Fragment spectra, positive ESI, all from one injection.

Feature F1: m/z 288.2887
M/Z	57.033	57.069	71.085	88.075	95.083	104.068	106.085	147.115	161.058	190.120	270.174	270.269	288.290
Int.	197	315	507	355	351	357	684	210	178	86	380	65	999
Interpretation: Ion formula probably C17H38NO2+. Confidence 0.76. Eluted at 14.5 min.
Peak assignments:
- 57.033 = C3H5O+
- 57.069 = C4H9+
- 71.085 = C5H11+
- 88.075 = C4H10NO+
- 106.085 = C4H12NO2+ loss of C13H26
- 288.290 = precursor
Structure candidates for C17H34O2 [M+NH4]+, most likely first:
- Methyl hexadecanoate, CCCCCCCCCCCCCCCC(=O)OC, p=0.30
- FA 17:0, CCCCCCCCCCCCCCCCC(=O)O, p=0.15
- none of these, p=0.55

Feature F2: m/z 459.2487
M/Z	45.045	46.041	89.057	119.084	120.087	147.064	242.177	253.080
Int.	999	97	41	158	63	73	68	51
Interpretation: Ion formula probably C21H41NaO7P+. Another ion of the same compound would help confirm this. Much of the strong signal is not assigned to this ion. Eluted at 14.6 min.

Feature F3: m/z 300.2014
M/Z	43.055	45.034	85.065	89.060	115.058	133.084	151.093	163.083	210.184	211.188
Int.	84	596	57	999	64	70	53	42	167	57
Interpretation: [M+NH4]+ of C12H26O7, probably Hexaethylene glycol, OCCOCCOCCOCCOCCOCCO. Confidence 0.87. Eluted at 14.7 min.
Peak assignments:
- 43.055 = C3H7+
- 45.034 = C2H5O+
- 85.065 = C5H9O+
- 89.060 = C4H9O2+
Structure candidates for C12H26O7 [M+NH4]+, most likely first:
- Hexaethylene glycol, OCCOCCOCCOCCOCCOCCO, p=0.87
- none of these, p=0.13

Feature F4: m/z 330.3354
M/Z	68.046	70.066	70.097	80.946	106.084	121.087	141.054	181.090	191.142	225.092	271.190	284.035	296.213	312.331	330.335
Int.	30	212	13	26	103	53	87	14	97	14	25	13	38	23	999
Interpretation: Ion formula probably C20H44NO2+. Eluted at 17.0 min.

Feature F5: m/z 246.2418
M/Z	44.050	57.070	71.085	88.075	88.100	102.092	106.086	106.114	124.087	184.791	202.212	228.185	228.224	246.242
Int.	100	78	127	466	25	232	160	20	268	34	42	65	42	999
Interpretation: Ion formula probably C14H32NO2+. This scan alone may not settle the call. Confidence 0.88. Eluted at 17.7 min.
Peak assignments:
- 57.070 = C4H9+ loss of C10H23NO2
- 71.085 = C5H11+ loss of C9H21NO2
- 246.242 = precursor

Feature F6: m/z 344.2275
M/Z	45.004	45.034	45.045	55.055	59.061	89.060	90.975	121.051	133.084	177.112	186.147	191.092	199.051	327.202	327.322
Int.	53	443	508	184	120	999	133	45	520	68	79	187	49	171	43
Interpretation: [M+NH4]+ of C14H30O8; best candidate, uncertain: heptaethylene glycol, OCCOCCOCCOCCOCCOCCOCCO. The call may need more than this one scan. Confidence 0.51. Eluted at 18.1 min.
Peak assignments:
- 45.034 = C2H5O+
- 55.055 = C4H7+
- 89.060 = C4H9O2+
- 177.112 = C8H17O4+ loss of C6H17NO4
- 327.202 = C14H31O8+ loss of NH3
Structure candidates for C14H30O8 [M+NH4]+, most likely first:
- heptaethylene glycol, OCCOCCOCCOCCOCCOCCOCCO, p=0.51
- none of these, p=0.49

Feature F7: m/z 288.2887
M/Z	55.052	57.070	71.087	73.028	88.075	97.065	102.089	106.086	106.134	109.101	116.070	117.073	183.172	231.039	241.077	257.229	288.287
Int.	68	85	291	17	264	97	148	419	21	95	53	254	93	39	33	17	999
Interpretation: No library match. No formula scored well. Low-mass fragments fit 106.086 C4H12NO2+, 88.075 C4H10NO+, 57.070 C4H9+. Eluted at 18.8 min.

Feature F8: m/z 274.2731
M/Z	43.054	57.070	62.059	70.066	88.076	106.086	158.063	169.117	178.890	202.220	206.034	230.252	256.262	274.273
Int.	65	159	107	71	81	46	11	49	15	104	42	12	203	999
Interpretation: Tentatively Lauryldiethanolamine, CCCCCCCCCCCCN(CCO)CCO or a related isomer (C16H35NO2, [M+H]+). Confidence 0.60. Eluted at 19.3 min.
Peak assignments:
- 43.054 = C3H7+
- 57.070 = C4H9+
- 88.076 = C4H10NO+ loss of C12H26O
- 106.086 = C4H12NO2+ loss of C12H24
- 256.262 = C16H34NO+ loss of H2O
- 274.273 = precursor
Structure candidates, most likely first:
- Lauryldiethanolamine, CCCCCCCCCCCCN(CCO)CCO as [M+H]+, p=0.39
- Palmitic acid, CCCCCCCCCCCCCCCC(=O)O as [M+NH4]+, p=0.20
- none of these, p=0.41

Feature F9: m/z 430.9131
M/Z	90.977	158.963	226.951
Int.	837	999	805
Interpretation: Likely salt cluster ion: C6H6O12Na7+. Confidence 0.84. Eluted at 19.4 min.

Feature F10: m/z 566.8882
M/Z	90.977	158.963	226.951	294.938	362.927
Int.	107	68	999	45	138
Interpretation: Likely inorganic or metal-containing ion. Confidence 0.80. Eluted at 19.4 min.

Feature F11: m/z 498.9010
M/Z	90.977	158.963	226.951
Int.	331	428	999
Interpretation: Likely inorganic or metal-containing ion. Confidence 0.80. Eluted at 19.4 min.

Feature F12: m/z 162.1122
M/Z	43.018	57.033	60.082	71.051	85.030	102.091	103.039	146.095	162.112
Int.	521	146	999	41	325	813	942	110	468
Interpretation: The ion is C7H16NO3+. Likely class: Organonitrogen compounds. Confidence 1.00. Eluted at 22.6 min.
Peak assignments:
- 43.018 = C2H3O+ loss of C5H13NO2
- 57.033 = C3H5O+ loss of C4H11NO2
- 102.091 = C5H12NO+ loss of C2H4O2
- 103.039 = C4H7O3+ loss of C3H9N
- 162.112 = precursor

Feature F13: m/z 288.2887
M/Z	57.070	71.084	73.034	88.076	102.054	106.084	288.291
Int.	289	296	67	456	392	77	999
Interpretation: The ion is C17H38NO2+. Eluted at 23.3 min.

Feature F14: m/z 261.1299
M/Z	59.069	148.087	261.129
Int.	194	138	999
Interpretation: The ion is C10H22NaO6+. Another ion of the same compound would help confirm this. Eluted at 24.3 min.

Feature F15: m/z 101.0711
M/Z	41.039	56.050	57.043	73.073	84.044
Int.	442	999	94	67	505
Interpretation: The ion is C4H9N2O+. Another ion of the same compound would help confirm this. Eluted at 33.6 min.

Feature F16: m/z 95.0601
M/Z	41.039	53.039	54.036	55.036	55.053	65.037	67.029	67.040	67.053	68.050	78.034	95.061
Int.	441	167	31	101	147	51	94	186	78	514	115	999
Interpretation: Ion C5H7N2+, likely [M+H]+ of C5H6N2; structure open. This scan alone may not settle the call. Confidence 0.85. Eluted at 39.1 min.
Peak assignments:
- 41.039 = C3H5+ loss of C2H2N2
- 53.039 = C4H5+ loss of CH2N2
- 55.053 = C4H7+ loss of CN2
- 67.029 = C3H3N2+ loss of C2H4
- 78.034 = C5H4N+ loss of NH3
- 95.061 = precursor

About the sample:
Sample origin: Homo sapiens
Mass spectrometer: 6545 Q-TOF LC/MS
Study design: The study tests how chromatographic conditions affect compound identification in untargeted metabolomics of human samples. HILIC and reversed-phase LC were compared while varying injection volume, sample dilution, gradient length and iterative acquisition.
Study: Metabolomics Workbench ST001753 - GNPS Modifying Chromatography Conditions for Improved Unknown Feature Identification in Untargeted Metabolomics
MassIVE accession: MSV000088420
